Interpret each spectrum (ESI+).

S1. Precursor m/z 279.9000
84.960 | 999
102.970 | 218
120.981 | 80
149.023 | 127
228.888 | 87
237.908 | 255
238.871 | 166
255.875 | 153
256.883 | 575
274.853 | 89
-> Reads as inorganic or metal-containing ion. Estimated probability 0.80. tR 511 s.

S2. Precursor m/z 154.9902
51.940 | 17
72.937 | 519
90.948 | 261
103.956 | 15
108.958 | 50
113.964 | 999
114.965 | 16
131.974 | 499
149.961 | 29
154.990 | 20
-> Reads as inorganic or metal-containing ion. Estimated probability 0.80. tR 511 s.

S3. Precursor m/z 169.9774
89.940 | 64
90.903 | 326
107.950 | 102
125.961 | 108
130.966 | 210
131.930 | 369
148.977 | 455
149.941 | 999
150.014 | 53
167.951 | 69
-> Reads as inorganic or metal-containing ion. Estimated probability 0.80. tR 511 s.

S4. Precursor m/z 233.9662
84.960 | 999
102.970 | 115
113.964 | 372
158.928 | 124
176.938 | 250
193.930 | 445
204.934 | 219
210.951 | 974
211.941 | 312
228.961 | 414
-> Reads as inorganic or metal-containing ion. Estimated probability 0.80. tR 512 s.

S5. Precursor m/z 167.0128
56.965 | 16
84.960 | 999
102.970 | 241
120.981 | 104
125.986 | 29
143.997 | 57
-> Reads as inorganic or metal-containing ion. Estimated probability 0.80. tR 512 s.

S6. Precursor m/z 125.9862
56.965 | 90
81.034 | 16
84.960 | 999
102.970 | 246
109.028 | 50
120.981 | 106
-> Probably not a sample metabolite as such: calcium adduct ion, CaC3H4NO2+. Estimated probability 0.65. tR 513 s.

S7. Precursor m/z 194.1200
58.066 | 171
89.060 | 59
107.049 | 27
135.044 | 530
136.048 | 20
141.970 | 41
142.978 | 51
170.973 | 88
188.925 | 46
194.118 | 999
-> Likely formula C11H15NO2 ([M+H]+, ion C11H16NO2+). Estimated probability 0.83. tR 514 s.
Annotated peaks: 194.118 = C11H16NO2+ (precursor) | 135.044 = C8H7O2+ loss of C3H9N | 107.049 = C7H7O+ loss of C4H9NO | 58.066 = C3H8N+
Possible structures for C11H15NO2 [M+H]+ (probability): Butyl 4-aminobenzoate, CCCCOC(=O)c1ccc(N)cc1: 20% | pentyl pyridine-4-carboxylate, CCCCCOC(=O)c1ccncc1: 4% | other: 76%

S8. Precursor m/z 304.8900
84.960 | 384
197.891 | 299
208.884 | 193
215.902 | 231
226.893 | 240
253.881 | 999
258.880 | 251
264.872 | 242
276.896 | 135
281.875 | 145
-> Reads as inorganic or metal-containing ion. Estimated probability 0.80. tR 515 s.

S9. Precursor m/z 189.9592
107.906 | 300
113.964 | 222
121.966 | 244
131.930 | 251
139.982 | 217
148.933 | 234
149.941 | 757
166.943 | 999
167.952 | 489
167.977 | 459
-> Reads as inorganic or metal-containing ion. Estimated probability 0.80. tR 518 s.

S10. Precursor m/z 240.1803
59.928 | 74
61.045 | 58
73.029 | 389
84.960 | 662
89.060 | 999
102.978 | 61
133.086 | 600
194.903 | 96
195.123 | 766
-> Tentatively 3,6,9,12-Tetraoxatetradecan-1-ol, CCOCCOCCOCCOCCO or a related isomer (C10H22O5, [M+NH4]+). Likely class: Organooxygen compounds. Estimated probability 0.52. tR 521 s.
Annotated peaks: 195.123 = C8H19O5+ loss of C2H7N | 89.060 = C4H9O2+ | 73.029 = C3H5O2+
Possible structures for C10H22O5 [M+NH4]+ (probability): 3,6,9,12-Tetraoxatetradecan-1-ol, CCOCCOCCOCCOCCO: 43% | other: 57%

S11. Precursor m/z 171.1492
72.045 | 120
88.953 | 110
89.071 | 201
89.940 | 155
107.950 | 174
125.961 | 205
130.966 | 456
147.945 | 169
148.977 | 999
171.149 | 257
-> Ion formula probably C9H19N2O+. Some main peaks are unassigned, so the spectrum may be mixed. tR 521 s.

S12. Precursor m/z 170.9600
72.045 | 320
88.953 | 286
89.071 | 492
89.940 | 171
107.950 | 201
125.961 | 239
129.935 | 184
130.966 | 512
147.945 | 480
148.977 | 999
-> Reads as inorganic or metal-containing ion. Estimated probability 0.80. tR 523 s.

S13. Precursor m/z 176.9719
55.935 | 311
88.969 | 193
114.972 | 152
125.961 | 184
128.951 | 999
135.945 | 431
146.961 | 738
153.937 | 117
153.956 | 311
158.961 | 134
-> Reads as inorganic or metal-containing ion. Estimated probability 0.80. tR 523 s.

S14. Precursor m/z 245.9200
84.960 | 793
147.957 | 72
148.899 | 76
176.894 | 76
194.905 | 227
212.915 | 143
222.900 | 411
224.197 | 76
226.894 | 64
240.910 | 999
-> Reads as inorganic or metal-containing ion. Estimated probability 0.80. tR 525 s.

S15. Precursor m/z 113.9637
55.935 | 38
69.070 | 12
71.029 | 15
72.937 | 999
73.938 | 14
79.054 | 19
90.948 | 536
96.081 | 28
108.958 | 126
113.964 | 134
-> Probably not a sample metabolite as such: iron adduct ion, FeC2H4NO+. Estimated probability 0.97. tR 525 s.

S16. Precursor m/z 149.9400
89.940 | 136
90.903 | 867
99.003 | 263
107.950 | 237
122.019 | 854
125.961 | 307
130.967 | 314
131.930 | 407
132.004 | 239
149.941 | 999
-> Reads as inorganic or metal-containing ion. Estimated probability 0.80. tR 525 s.

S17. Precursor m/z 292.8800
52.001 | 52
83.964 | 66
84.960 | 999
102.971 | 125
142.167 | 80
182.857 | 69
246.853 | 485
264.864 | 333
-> Reads as inorganic or metal-containing ion. Estimated probability 0.80. tR 526 s.

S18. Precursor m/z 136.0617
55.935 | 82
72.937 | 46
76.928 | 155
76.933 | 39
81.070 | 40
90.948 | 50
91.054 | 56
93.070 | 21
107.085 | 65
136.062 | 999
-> Composition C5H6N5+; not identified further. This scan alone may not settle the call. tR 527 s.

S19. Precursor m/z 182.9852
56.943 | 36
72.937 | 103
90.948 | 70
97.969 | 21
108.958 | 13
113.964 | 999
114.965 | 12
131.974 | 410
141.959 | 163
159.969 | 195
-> Reads as inorganic or metal-containing ion. Estimated probability 0.80. tR 527 s.

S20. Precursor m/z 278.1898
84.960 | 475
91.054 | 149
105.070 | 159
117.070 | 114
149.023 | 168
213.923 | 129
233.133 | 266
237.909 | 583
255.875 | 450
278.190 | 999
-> Composition C20H24N+; not identified further. Some main peaks are unassigned, so the spectrum may be mixed. tR 528 s.

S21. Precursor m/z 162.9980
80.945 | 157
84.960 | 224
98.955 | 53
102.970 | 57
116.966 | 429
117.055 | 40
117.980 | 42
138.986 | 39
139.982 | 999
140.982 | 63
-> Reads as inorganic or metal-containing ion. This scan alone may not settle the call. Estimated probability 0.78. tR 529 s.

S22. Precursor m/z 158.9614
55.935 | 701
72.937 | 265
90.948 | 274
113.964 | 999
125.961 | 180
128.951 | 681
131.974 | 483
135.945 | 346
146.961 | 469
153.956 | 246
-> Reads as inorganic or metal-containing ion. Estimated probability 0.80. tR 530 s.

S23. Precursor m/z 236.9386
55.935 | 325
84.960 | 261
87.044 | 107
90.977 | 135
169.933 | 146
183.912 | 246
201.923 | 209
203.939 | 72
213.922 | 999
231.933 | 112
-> Reads as inorganic or metal-containing ion. Estimated probability 0.80. tR 532 s.

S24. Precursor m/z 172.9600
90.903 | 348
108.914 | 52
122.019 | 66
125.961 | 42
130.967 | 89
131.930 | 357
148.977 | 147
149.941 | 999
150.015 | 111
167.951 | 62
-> Reads as inorganic or metal-containing ion. Estimated probability 0.80. tR 533 s.

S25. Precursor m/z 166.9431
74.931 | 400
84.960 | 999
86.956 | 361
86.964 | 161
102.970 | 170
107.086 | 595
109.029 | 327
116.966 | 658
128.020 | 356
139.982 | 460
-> Reads as inorganic or metal-containing ion. Estimated probability 0.80. tR 533 s.

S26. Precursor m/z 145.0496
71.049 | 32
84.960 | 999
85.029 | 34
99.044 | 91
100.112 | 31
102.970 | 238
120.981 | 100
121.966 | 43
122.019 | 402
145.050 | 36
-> Ion formula probably C6H9O4+. Some main peaks are unassigned, so the spectrum may be mixed. tR 534 s.

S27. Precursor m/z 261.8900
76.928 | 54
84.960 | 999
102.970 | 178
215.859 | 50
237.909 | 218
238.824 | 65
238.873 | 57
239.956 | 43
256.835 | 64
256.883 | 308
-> Reads as inorganic or metal-containing ion. Estimated probability 0.80. tR 534 s.

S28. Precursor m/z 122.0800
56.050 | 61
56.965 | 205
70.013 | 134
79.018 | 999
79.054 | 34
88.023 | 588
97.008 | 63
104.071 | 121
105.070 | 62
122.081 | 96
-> Losses from the precursor: H2O to 104.071. Low-mass fragments fit 104.071 C4H10NO2+, 56.050 C3H6N+. No formula scored well. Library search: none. tR 537 s.

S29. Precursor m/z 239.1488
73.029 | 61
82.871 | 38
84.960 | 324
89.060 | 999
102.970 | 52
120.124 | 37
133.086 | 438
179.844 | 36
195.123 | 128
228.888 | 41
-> Likely pentaethylene glycol, OCCOCCOCCOCCOCCO or a close isomer (C10H22O6, [M+H]+). Likely class: Organooxygen compounds. Estimated probability 0.81. tR 540 s.
Annotated peaks: 195.123 = C8H19O5+ loss of C2H4O | 133.086 = C6H13O3+ | 89.060 = C4H9O2+ | 73.029 = C3H5O2+
Possible structures for C10H22O6 [M+H]+ (probability): pentaethylene glycol, OCCOCCOCCOCCOCCO: 42% | other: 58%

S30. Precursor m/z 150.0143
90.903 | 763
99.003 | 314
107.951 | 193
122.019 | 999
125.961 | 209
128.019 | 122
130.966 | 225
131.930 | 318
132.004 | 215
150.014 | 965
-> Losses from the precursor: H2O to 132.004, CO to 122.019. No formula scored well. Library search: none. tR 542 s.

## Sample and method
Acquired on: Q Exactive
Preparation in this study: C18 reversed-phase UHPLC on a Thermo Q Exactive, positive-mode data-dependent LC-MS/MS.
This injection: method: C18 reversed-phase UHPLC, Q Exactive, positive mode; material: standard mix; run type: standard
Study: EMP 500 Metabolomics
